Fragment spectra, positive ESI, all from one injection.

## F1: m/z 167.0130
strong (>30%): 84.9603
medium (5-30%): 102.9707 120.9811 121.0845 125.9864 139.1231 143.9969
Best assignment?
Reads as inorganic or metal-containing ion. Estimated probability 0.80. RT = 0.3 min

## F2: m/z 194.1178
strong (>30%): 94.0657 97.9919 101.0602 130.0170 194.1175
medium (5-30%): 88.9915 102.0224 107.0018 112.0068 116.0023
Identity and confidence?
Tentative composition C11H16NO2+. The call may need more than this one scan. RT = 0.3 min

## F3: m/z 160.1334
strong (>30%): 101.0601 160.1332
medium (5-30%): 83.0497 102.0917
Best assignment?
Likely formula C8H18NO2 ([M]+, ion C8H18NO2+). Estimated probability 0.71. RT = 0.3 min.
Annotated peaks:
  160.1332 C8H18NO2+ (precursor)
  102.0917 C5H12NO+
  101.0601 C5H9O2+
  83.0497 C5H7O+
Ranked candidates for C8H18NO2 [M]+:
  46% (2-hydroxy-4-oxopentyl)-trimethylazanium, CC(=O)CC(O)C[N+](C)(C)C
  54% not listed

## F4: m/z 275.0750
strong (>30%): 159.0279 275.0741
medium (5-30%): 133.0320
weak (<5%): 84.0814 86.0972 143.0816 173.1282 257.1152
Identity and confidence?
Tentatively Deoxyinosine, O=c1[nH]cnc2c1ncn2C1CC(O)C(CO)O1 (C10H12N4O4, [M+Na]+). Estimated probability 0.57. RT = 0.3 min.
Annotated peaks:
  275.0741 C10H12N4NaO4+ (precursor)
  159.0279 C5H4N4NaO+
  84.0814 C5H10N+
Ranked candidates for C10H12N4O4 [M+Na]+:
  57% Deoxyinosine, O=c1[nH]cnc2c1ncn2C1CC(O)C(CO)O1
  43% not listed

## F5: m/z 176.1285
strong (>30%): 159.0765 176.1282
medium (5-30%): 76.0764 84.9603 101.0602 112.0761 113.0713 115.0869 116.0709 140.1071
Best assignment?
Likely formula C8H17NO3 ([M+H]+, ion C8H18NO3+). Estimated probability 0.96. RT = 0.4 min.
Annotated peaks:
  176.1282 C8H18NO3+ (precursor)
  140.1071 C8H14NO+
  116.0709 C5H10NO2+
  112.0761 C6H10NO+
  101.0602 C5H9O2+
  76.0764 C3H10NO+
Ranked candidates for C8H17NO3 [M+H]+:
  15% 5-(3-hydroxypropylamino)pentanoic acid, O=C(O)CCCCNCCCO
  85% not listed

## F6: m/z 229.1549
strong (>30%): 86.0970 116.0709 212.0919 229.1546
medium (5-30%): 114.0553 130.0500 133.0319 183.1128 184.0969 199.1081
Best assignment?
[M+H]+ of C11H20N2O3; a weak lead is H-Ile-Pro-OH, CCC(C)C(N)C(=O)N1CCCC1C(=O)O or something close to it. Class: Carboxylic acids and derivatives. Estimated probability 0.51. RT = 0.4 min.
Annotated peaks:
  229.1546 C11H21N2O3+ (precursor)
  199.1081 C9H15N2O3+
  184.0969 C9H14NO3+
  183.1128 C9H15N2O2+
  130.0500 C5H8NO3+
  116.0709 C5H10NO2+
  114.0553 C5H8NO2+
  86.0970 C5H12N+

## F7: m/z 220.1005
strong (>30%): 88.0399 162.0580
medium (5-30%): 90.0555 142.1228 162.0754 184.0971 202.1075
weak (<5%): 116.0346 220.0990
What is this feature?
Likely formula C9H17NO3S ([M+H]+, ion C9H18NO3S+). Class: Carboxylic acids and derivatives. Estimated probability 0.82. RT = 0.4 min.
Annotated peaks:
  220.0990 C9H18NO3S+ (precursor)
  184.0971 C9H14NO3+
  162.0580 C6H12NO2S+
  142.1228 C8H16NO+
  116.0346 C4H6NO3+
  90.0555 C3H8NO2+
  88.0399 C3H6NO2+
Ranked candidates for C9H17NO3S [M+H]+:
  17% CSCCC(NCCC(C)=O)C(=O)O (in silico)
  13% CC(=O)CC(C)NC(CCS)C(=O)O
  70% not listed

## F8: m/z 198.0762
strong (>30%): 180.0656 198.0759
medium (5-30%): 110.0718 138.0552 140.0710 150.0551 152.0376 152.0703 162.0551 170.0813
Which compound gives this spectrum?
Likely formula C9H11NO4 ([M+H]+, ion C9H12NO4+). Estimated probability 0.88. RT = 0.4 min.
Annotated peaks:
  198.0759 C9H12NO4+ (precursor)
  180.0656 C9H10NO3+
  170.0813 C8H12NO3+
  162.0551 C9H8NO2+
  152.0703 C8H10NO2+
  150.0551 C8H8NO2+
  140.0710 C7H10NO2+
  138.0552 C7H8NO2+
Ranked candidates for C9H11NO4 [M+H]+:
  22% 3-hydroxy-2-(4-hydroxyanilino)propanoic acid, O=C(O)C(CO)Nc1ccc(O)cc1
  11% O=C(O)c1ccc(O)c(NCCO)c1 (in silico)
  67% not listed

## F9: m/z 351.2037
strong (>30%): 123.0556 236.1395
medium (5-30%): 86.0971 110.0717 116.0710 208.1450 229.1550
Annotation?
Likely formula C17H26N4O4 ([M+H]+, ion C17H27N4O4+). Class: Carboxylic acids and derivatives. Estimated probability 0.79. RT = 0.4 min.
Annotated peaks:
  236.1395 C12H18N3O2+
  229.1550 C11H21N2O3+
  208.1450 C11H18N3O+
  123.0556 C6H7N2O+
  116.0710 C5H10NO2+
  110.0717 C5H8N3+
  86.0971 C5H12N+

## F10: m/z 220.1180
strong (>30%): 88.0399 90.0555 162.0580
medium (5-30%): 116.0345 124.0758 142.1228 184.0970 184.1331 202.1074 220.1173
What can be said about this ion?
Tentatively pantothenic acid, CC(C)(CO)C(O)C(=O)NCCC(=O)O (C9H17NO5, [M+H]+). Class: Organooxygen compounds. Estimated probability 0.65. RT = 0.4 min.
Annotated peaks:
  220.1173 C9H18NO5+ (precursor)
  202.1074 C9H16NO4+
  184.0970 C9H14NO3+
  142.1228 C8H16NO+
  124.0758 C7H10NO+
  116.0345 C4H6NO3+
  90.0555 C3H8NO2+
  88.0399 C3H6NO2+
Ranked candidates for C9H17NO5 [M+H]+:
  65% pantothenic acid, CC(C)(CO)C(O)C(=O)NCCC(=O)O
  35% not listed

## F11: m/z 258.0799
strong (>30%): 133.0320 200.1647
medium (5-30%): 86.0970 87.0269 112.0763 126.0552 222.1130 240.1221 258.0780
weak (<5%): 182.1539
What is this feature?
Fragments with one fitting formula: 126.0552 C6H8NO2+, 112.0763 C6H10NO+, 86.0970 C5H12N+. RT = 0.4 min

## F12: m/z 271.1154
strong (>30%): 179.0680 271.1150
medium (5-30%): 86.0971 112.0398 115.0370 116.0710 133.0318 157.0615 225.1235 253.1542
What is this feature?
Fragments with one fitting formula: 116.0710 C5H10NO2+, 112.0398 C5H6NO2+, 86.0971 C5H12N+. RT = 0.4 min

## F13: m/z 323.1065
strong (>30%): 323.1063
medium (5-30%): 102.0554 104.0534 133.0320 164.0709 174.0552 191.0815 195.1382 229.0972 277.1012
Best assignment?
Candidate ion formulas, none certain: C15H19N2O4S+ (score 0.38, explains 76%). Losses from the precursor: CH2O2 to 277.1012. Fragments with one fitting formula: 102.0554 C4H8NO2+. RT = 0.4 min

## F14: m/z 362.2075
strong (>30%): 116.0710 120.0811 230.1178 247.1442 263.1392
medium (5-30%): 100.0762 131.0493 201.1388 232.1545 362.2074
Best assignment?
[M+H]+ of C19H27N3O4; a weak lead is Val-Phe-Pro, CC(C)C(N)C(=O)NC(Cc1ccccc1)C(=O)N1CCCC1C(=O)O or something close to it. Class: Carboxylic acids and derivatives. Estimated probability 0.52. RT = 0.4 min.
Annotated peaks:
  362.2074 C19H28N3O4+ (precursor)
  263.1392 C14H19N2O3+
  247.1442 C14H19N2O2+
  232.1545 C11H22NO4+
  230.1178 C14H16NO2+
  201.1388 C13H17N2+
  131.0493 C9H7O+
  120.0811 C8H10N+
  116.0710 C5H10NO2+
  100.0762 C5H10NO+

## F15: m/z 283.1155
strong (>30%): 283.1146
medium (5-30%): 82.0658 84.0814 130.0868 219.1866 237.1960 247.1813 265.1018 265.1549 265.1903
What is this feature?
Fragments with one fitting formula: 130.0868 C6H12NO2+, 84.0814 C5H10N+, 82.0658 C5H8N+. RT = 0.4 min

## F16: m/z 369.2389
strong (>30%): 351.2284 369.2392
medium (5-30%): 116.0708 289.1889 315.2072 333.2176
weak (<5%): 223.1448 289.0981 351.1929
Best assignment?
Likely formula C19H32N2O5 ([M+H]+, ion C19H33N2O5+). Estimated probability 0.83. RT = 0.4 min.
Annotated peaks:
  369.2392 C19H33N2O5+ (precursor)
  351.2284 C19H31N2O4+
  333.2176 C19H29N2O3+
  315.2072 C19H27N2O2+
  116.0708 C5H10NO2+
Ranked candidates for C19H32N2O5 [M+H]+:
  38% O=C(O)CCCCCCC1C(=O)NC(=O)N1CCC(O)C1CCCCC1
  62% not listed

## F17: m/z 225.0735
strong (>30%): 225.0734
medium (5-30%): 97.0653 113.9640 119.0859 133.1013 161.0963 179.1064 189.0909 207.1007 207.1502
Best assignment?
Tentative composition C9H14NaO5+. Another ion of the same compound would help confirm this. RT = 0.4 min

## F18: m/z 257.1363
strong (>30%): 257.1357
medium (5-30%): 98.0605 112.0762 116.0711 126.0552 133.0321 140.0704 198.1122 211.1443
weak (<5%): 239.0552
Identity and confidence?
Fragments with one fitting formula: 112.0762 C6H10NO+, 98.0605 C5H8NO+. RT = 0.4 min

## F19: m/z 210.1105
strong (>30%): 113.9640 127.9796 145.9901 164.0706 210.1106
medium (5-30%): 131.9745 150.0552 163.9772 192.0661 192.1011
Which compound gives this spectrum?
The ion is C9H17NNaO3+. Another ion of the same compound would help confirm this. Much of the strong signal is not assigned to this ion. RT = 0.5 min

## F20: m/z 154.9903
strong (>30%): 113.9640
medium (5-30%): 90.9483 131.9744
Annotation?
Reads as inorganic or metal-containing ion. Estimated probability 0.65. RT = 0.5 min

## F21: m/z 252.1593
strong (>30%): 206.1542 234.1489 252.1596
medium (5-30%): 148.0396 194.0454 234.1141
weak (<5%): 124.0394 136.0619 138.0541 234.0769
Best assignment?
Tentative composition C14H22NO3+. Another ion of the same compound would help confirm this. Estimated probability 0.82. RT = 0.5 min.
Annotated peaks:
  252.1596 C14H22NO3+ (precursor)
  234.1489 C14H20NO2+
  206.1542 C13H20NO+
  124.0394 C6H6NO2+

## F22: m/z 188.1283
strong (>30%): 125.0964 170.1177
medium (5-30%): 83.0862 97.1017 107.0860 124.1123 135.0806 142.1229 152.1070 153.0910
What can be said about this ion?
Tentatively 9-amino-9-oxononanoic acid, NC(=O)CCCCCCCC(=O)O (C9H17NO3, [M+H]+). Class: Fatty Acyls. Estimated probability 0.53. RT = 0.5 min.
Annotated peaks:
  170.1177 C9H16NO2+
  153.0910 C9H13O2+
  152.1070 C9H14NO+
  142.1229 C8H16NO+
  135.0806 C9H11O+
  125.0964 C8H13O+
  124.1123 C8H14N+
  107.0860 C8H11+
  97.1017 C7H13+
  83.0862 C6H11+
Ranked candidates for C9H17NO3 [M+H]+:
  53% 9-amino-9-oxononanoic acid, NC(=O)CCCCCCCC(=O)O
  7% 8-amino-7-oxononanoic acid, CC(N)C(=O)CCCCCC(=O)O
  5% 8-amino-2-methyl-8-oxooctanoic acid, CC(CCCCCC(N)=O)C(=O)O
  35% not listed

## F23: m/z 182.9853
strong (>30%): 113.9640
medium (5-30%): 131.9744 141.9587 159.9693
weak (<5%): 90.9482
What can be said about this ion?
Reads as inorganic or metal-containing ion. Estimated probability 0.80. RT = 0.5 min

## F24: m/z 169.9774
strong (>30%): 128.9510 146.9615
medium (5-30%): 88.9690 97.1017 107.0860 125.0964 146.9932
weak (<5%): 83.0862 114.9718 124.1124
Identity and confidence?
Reads as inorganic or metal-containing ion. Estimated probability 0.80. RT = 0.6 min

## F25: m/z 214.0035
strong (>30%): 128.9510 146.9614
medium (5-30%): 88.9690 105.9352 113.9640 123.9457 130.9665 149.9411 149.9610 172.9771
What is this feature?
Reads as inorganic or metal-containing ion. Estimated probability 0.80. RT = 0.6 min

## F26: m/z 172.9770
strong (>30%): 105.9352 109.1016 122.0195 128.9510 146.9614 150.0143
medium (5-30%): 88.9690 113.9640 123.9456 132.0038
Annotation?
Reads as inorganic or metal-containing ion. Estimated probability 0.80. RT = 0.6 min

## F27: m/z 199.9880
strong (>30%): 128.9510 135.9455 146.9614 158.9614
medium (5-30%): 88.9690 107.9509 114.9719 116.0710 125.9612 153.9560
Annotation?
Reads as inorganic or metal-containing ion. Estimated probability 0.80. RT = 0.8 min

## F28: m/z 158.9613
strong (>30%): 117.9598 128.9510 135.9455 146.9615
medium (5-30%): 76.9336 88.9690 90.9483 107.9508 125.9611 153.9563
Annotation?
Reads as inorganic or metal-containing ion. Estimated probability 0.80. RT = 0.8 min

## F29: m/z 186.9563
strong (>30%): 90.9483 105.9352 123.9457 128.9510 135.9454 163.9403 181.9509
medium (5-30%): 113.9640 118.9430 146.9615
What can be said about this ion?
Reads as inorganic or metal-containing ion. Estimated probability 0.80. RT = 0.9 min

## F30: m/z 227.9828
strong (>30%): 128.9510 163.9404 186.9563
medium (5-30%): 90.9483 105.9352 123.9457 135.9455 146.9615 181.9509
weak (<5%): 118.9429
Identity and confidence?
Reads as inorganic or metal-containing ion. Estimated probability 0.80. RT = 1.0 min

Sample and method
Species: Mus musculus
MS platform: Q Exactive
Study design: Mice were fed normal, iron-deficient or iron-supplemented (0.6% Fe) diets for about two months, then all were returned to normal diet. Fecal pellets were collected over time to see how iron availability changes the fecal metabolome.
Material: feces
Time: day 75
Health: healthy
Extract: methanol-water (4:1)
Method: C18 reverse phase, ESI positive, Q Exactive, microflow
Treatment: iron-supplemented diet (0.6% Fe)
Diet phase: returned to normal diet
Project: 09182020 Mouse diet study microflow
